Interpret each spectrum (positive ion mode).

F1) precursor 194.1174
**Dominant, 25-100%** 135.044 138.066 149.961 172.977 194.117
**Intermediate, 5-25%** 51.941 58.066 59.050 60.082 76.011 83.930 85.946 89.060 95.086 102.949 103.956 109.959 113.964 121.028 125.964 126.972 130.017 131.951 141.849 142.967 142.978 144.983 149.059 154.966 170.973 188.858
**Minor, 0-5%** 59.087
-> Ion formula C11H16NO2+; adduct and structure open. A better scan would help confirm this. Eluted at 2.2 min.

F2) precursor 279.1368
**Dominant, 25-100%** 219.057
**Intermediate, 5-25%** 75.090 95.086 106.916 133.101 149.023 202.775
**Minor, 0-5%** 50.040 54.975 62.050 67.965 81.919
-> Small ions: 133.101 C10H13+, 95.086 C7H11+. Tentative formulas, best first: C11H23N2O4S+, score 0.43. Eluted at 2.2 min.

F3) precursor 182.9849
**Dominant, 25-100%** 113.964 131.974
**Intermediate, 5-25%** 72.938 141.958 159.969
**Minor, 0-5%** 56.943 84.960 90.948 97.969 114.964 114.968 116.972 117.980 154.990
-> Reads as inorganic or metal-containing ion. Estimated probability 0.80. Eluted at 1.9 min.

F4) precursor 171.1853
**Dominant, 25-100%** 100.112 [C6H14N+ (C4H9N lost)] 130.966 142.146 148.977
**Intermediate, 5-25%** 72.045 72.081 [C4H10N+ (C6H13N lost)] 86.097 [C5H12N+ (C5H11N lost)] 89.071 101.116 107.951 109.101 113.107 [C6H13N2+ (C4H10 lost)] 125.961 128.143 [C8H18N+ (C2H5N lost)] 131.930 148.018 149.940 149.961 171.186 [C10H23N2+ precursor]
**Minor, 0-5%** 67.055 71.050 74.060 83.086 [C6H11+ (C4H12N2 lost)] 84.960 88.953 89.940 90.948 93.070 97.008 107.086 120.024 121.007 130.008 139.018 143.150 166.988
-> C10H23N2+; most likely C10H22N2 as [M+H]+. No structure assigned. Estimated probability 0.87. Eluted at 2.1 min.
Chance of each structure for C10H22N2 [M+H]+: N,N,N',N'-tetraethylethene-1,2-diamine, CCN(C=CN(CC)CC)CC (17%) | other (83%)

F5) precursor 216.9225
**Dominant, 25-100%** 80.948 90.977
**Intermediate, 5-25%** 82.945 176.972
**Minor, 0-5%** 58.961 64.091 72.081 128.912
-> Likely salt cluster ion: C2O2ClF3Na3+. Estimated probability 0.97. Eluted at 2.0 min.

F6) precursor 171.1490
**Dominant, 25-100%** 100.112 [C6H14N+ (C3H5NO lost)] 130.966 142.146 148.977
**Intermediate, 5-25%** 72.045 [C3H6NO+ (C6H13N lost)] 72.081 [C4H10N+ (C5H9NO lost)] 84.960 88.953 89.071 [C3H9N2O+ (C6H10 lost)] 89.940 90.904 101.116 107.951 113.107 [C6H13N2+ (C3H6O lost)] 125.961 128.143 [C8H18N+ (HNCO lost)] 131.930 139.018 143.150 148.018 149.940 149.961 171.149 [C9H19N2O+ precursor]
**Minor, 0-5%** 83.086 86.097 97.008 111.081 121.007 126.128 126.972 130.008 130.017 131.951 150.014 153.091 167.971
-> C9H19N2O+; most likely C9H18N2O as [M+H]+. No structure assigned. Estimated probability 0.82. Eluted at 1.9 min.

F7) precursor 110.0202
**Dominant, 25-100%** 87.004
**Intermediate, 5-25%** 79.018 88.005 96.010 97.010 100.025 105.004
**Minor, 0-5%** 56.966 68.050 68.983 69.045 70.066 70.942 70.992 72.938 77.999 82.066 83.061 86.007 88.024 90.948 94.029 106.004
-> Likely magnesium adduct ion: MgC2H4N3O+. Estimated probability 0.91. Eluted at 2.1 min.

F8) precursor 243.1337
**Dominant, 25-100%** 130.050 [C5H8NO3+]
**Intermediate, 5-25%** 69.071 [C5H9+] 83.061 [C4H7N2+] 84.045 [C4H6NO+] 86.097 [C5H12N+] 102.092 [C5H12NO+] 114.092 [C6H12NO+] 129.066 [C5H9N2O2+] 131.053 147.077 [C5H11N2O3+ (C6H8O lost)]
**Minor, 0-5%** 55.936 58.907 61.035 62.905 95.086 [C7H11+] 97.065 [C6H9O+] 169.924 193.864
-> C11H19N2O4+; most likely C11H18N2O4 as [M+H]+. No structure assigned. Likely class: Carboxylic acids and derivatives. Estimated probability 0.73. Eluted at 2.0 min.

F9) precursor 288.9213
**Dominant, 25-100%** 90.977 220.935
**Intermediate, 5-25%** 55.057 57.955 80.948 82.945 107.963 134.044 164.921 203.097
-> Reads as inorganic or metal-containing ion. Estimated probability 0.80. Eluted at 2.1 min.

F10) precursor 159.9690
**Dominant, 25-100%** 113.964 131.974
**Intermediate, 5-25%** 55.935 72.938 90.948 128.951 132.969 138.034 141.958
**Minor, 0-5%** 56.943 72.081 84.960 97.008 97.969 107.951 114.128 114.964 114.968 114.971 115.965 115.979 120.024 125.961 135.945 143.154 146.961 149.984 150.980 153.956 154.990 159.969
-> Reads as inorganic or metal-containing ion. Estimated probability 0.80. Eluted at 2.0 min.

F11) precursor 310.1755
**Dominant, 25-100%** 130.050 [C5H8NO3+]
**Intermediate, 5-25%** 84.045 [C4H6NO+] 91.054 [C7H7+] 129.066 [C5H9N2O2+] 131.053 136.076 [C8H10NO+] 147.076 [C5H11N2O3+] 248.092 265.118 [C13H17N2O4+ (C2H7N lost)]
**Minor, 0-5%** 62.983 75.969 80.949 83.061 101.071 137.079 148.080 164.920 191.040 219.113 247.108 248.111 249.095 251.194 264.234 266.121 286.066
-> Tentative composition C15H24N3O4+. Likely class: Carboxylic acids and derivatives. Estimated probability 0.89. Eluted at 2.0 min.

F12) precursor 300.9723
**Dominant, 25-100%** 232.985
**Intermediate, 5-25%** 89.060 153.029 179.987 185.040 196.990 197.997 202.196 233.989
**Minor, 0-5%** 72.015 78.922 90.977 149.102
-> Reads as inorganic or metal-containing ion. A better scan would help confirm this. Estimated probability 0.78. Eluted at 2.2 min.

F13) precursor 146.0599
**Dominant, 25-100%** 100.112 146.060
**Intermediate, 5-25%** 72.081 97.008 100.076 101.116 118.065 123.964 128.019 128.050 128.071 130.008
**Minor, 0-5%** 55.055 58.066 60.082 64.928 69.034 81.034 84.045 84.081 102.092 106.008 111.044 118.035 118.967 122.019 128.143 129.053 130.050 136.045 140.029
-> Tentative composition C9H8NO+. Eluted at 2.2 min.

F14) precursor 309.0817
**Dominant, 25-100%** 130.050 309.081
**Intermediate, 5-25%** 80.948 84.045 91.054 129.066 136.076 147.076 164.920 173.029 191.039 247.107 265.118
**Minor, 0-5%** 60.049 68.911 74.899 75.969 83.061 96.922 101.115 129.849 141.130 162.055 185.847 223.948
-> Small ions: 147.076 C5H11N2O3+, 130.050 C5H8NO3+, 129.066 C5H9N2O2+, 91.054 C7H7+, 84.045 C4H6NO+. Eluted at 2.0 min.

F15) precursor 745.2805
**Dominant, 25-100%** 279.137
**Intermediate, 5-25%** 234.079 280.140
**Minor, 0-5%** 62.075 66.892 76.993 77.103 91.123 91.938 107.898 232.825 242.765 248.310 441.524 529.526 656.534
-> Unknown. Eluted at 2.2 min.

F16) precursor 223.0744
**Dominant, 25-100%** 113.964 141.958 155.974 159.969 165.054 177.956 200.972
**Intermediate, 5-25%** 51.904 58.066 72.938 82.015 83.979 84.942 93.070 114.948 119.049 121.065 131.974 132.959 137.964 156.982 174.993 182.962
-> Small ions: 121.065 C8H9O+, 93.070 C7H9+. Eluted at 2.2 min.

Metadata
Species: Homo sapiens
Instrument: Q Exactive
Study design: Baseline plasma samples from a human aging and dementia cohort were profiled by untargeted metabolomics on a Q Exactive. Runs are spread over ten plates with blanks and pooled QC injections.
Material: blood plasma
Dataset: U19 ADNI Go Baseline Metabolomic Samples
